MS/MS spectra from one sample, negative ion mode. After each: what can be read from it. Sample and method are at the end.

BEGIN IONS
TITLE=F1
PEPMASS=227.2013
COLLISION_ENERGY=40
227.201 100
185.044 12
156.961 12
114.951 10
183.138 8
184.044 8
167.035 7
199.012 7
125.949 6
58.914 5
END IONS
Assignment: Ion formula probably C14H27O2-. This scan alone may not settle the call. tR 756 s.

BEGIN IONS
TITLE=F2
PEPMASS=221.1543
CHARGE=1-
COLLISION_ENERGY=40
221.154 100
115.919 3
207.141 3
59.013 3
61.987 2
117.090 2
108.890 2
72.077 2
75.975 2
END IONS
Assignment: Ion formula probably C14H21O2-. This scan alone may not settle the call. tR 756 s.

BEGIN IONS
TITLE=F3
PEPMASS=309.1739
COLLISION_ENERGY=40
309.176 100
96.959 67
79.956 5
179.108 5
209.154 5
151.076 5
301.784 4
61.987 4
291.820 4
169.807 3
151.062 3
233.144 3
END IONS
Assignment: Ion formula C14H29O5S-; adduct and structure open. This scan alone may not settle the call. tR 757 s.

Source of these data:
Organism: Homo sapiens; Rickettsia parkeri
Acquired on: Thermo Q Exactive HF hybrid Orbitrap
Preparation in this study: Cells washed in PBS, scraped, extracted in ice-cold methanol with internal lipid standards; HILIC metabolomics and lipidomics on Q Exactive HF, positive and negative mode separately, full MS-ddMS2.
Run details: time: 4 days; treatment: Rickettsia parkeri infection; material: A549 cells; strain: A549
Data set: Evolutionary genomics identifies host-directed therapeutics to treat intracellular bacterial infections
